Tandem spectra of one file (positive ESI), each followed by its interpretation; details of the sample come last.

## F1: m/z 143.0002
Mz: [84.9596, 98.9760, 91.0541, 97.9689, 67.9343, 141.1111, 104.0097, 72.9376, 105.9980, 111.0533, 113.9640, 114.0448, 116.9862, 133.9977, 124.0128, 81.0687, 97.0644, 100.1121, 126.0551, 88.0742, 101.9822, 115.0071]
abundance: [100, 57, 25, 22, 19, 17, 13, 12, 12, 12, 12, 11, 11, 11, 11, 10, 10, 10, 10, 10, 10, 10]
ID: Unassigned. Elutes at 110 s.

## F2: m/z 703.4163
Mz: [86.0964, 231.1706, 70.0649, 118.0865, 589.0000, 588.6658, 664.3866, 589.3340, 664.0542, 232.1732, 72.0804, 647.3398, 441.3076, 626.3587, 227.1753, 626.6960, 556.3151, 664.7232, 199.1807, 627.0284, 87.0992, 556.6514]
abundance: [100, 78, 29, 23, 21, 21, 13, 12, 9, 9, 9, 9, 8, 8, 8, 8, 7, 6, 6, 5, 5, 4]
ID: Small ions: 118.0865 C5H12NO2+, 86.0964 C5H12N+, 72.0804 C4H10N+, 70.0649 C4H8N+. Often a marker: 86.0964 (leucine or isoleucine immonium), 70.0649 (proline immonium); isomers are possible. Elutes at 324 s.

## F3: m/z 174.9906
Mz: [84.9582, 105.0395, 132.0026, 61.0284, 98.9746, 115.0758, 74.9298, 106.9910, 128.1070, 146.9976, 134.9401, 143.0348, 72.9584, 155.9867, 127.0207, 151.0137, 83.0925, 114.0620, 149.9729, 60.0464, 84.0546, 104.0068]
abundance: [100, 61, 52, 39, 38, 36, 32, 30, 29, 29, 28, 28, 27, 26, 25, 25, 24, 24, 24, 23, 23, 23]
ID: Not annotated. Elutes at 88 s.

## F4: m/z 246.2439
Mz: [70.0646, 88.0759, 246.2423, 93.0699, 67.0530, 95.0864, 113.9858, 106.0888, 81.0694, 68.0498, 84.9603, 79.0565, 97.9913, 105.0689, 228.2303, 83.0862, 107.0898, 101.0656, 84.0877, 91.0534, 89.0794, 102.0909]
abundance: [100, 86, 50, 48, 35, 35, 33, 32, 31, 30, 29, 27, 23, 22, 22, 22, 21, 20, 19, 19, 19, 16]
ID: Ion formula probably C14H32NO2+. Elutes at 346 s.

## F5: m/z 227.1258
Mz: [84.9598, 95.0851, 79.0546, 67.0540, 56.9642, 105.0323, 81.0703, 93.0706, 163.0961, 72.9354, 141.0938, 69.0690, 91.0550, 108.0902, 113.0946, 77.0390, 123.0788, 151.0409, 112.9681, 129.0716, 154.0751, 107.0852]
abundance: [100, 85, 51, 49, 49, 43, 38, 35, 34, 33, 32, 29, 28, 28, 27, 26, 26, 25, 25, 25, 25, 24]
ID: Ion formula probably C10H20NaO4+. The call may need more than this one scan. Much of the strong signal is not assigned to this ion. Elutes at 360 s.

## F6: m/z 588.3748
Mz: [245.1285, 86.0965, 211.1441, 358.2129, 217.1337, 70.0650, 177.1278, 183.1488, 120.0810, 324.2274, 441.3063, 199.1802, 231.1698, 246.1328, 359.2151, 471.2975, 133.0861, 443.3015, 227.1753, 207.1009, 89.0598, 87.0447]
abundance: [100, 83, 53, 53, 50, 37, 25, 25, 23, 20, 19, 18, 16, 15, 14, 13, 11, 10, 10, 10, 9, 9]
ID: [M+H]+ of C31H49N5O6; a weak lead is CCC(C)C(NC(=O)C1CCCN1C(=O)C(N)Cc1ccccc1)C(=O)NC(CC(C)C)C(=O)NC(C(=O)O)C(C)C or something close to it. Likely class: Polypeptides. Elutes at 309 s.
Assigned peaks: 471.2975 C26H39N4O4+; 443.3015 C25H39N4O3+; 441.3063 C22H41N4O5+; 358.2129 C20H28N3O3+; 324.2274 C17H30N3O3+; 245.1285 C14H17N2O2+; 231.1698 C11H23N2O3+; 227.1753 C12H23N2O2+; 217.1337 C13H17N2O+; 211.1441 C11H19N2O2+; 207.1009 C12H15O3+; 199.1802 C11H23N2O+; 183.1488 C10H19N2O+; 177.1278 C12H17O+; 120.0810 C8H10N+; 87.0447 C4H7O2+; 86.0965 C5H12N+; 70.0650 C4H8N+
Candidates for C31H49N5O6 [M+H]+, with the chance of each: CCC(C)C(NC(=O)C(NC(=O)C1CCCN1C(=O)C(N)Cc1ccccc1)C(C)CC)C(=O)NC(C(=O)O)C(C)C (0.30); CCC(C)C(NC(=O)C1CCCN1C(=O)C(N)Cc1ccccc1)C(=O)NC(CC(C)C)C(=O)NC(C(=O)O)C(C)C (0.08); none of these (0.62)

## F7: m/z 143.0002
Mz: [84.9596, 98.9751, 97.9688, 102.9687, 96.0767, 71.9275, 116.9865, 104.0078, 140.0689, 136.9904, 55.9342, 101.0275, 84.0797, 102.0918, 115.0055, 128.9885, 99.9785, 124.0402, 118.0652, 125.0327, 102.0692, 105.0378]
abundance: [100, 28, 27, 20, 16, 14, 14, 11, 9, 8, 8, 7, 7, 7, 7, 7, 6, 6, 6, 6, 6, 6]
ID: No confident match or formula. Elutes at 158 s.

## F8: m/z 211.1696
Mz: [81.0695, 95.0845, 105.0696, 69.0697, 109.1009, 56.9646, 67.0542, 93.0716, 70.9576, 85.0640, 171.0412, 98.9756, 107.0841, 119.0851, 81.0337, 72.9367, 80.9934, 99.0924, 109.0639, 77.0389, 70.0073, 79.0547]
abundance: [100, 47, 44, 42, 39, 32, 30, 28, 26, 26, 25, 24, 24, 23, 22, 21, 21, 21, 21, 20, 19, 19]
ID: Small ions: 109.1009 C8H13+, 81.0695 C6H9+, 79.0547 C6H7+, 69.0697 C5H9+, 67.0542 C5H7+. Elutes at 387 s.

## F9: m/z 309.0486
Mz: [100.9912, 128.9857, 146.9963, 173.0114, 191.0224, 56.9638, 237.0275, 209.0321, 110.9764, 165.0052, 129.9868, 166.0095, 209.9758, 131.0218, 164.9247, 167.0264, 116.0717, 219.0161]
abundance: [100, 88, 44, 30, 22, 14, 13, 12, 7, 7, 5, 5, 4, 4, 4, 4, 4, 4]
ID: Reads as calcium adduct ion (CaC9H17O9+). Elutes at 55 s.

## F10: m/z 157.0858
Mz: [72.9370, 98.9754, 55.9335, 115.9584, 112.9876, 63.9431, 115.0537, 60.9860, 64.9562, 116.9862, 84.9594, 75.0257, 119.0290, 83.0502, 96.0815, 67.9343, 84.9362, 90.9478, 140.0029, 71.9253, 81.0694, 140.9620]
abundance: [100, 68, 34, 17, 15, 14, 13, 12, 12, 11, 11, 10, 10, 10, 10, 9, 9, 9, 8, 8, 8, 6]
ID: Small ions: 96.0815 C6H10N+, 83.0502 C5H7O+, 81.0694 C6H9+. Elutes at 211 s.

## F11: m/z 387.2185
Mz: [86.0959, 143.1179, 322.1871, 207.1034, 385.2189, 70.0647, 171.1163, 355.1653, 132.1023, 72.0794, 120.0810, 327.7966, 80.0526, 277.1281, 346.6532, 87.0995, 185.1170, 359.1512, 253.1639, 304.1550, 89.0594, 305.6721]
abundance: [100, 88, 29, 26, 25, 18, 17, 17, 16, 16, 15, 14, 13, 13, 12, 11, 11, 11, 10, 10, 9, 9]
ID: Small ions: 171.1163 C13H15+, 132.1023 C6H14NO2+, 120.0810 C8H10N+, 89.0594 C4H9O2+, 86.0959 C5H12N+, 70.0647 C4H8N+. Often a marker: 120.0810 (phenylalanine immonium), 86.0959 (leucine or isoleucine immonium), 70.0647 (proline immonium); isomers are possible. Elutes at 268 s.

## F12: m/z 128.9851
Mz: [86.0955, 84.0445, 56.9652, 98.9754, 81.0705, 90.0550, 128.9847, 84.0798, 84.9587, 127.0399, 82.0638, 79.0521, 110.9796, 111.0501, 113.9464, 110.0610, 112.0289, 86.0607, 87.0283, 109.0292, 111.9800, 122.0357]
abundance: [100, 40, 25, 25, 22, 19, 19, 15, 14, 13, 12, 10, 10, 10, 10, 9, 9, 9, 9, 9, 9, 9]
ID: Precursor loses CH2O to 98.9754. Elutes at 51 s.

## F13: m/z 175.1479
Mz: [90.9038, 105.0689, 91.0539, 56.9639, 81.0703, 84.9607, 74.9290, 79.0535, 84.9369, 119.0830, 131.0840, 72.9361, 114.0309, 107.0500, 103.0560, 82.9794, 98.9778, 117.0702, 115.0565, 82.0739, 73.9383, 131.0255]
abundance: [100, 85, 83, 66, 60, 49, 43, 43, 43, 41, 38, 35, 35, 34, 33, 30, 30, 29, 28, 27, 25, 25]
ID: Ion formula probably C13H19+. Much of the strong signal is not assigned to this ion. Elutes at 390 s.

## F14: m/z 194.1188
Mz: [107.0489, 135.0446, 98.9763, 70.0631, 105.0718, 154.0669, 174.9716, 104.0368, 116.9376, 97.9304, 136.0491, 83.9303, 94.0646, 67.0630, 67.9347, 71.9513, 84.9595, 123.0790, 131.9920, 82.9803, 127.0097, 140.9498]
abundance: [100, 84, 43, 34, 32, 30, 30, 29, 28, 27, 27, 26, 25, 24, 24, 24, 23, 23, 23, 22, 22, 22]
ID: Ion formula probably C11H16NO2+. This scan alone may not settle the call. Much of the strong signal is not assigned to this ion. Elutes at 110 s.

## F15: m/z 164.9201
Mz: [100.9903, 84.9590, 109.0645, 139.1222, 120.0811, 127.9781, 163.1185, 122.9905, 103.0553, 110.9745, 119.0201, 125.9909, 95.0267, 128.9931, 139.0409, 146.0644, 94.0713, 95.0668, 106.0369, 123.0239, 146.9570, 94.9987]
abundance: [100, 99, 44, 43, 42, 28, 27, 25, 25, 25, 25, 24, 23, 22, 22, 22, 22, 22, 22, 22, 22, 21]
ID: No confident match or formula. Elutes at 56 s.

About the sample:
Organism or sample type: Pseudomonas psychrophila
Preparation in this study: Culture on 10% cheese curd agar 3 days, acetonitrile extraction with sonication 1 h, dried, redissolved in methanol; UPLC C18, water/ACN 0.1% formic acid gradient 10-100% B; Bruker compact or Impact II qTOF.
Run details: method: Bruker Impact II qTOF, 100% methanol; medium: 10% cheese curd agar; extract: acetonitrile; strain: JB418
Dataset: 20200311 Pseudomonas psychrophila sp JB418 MS2
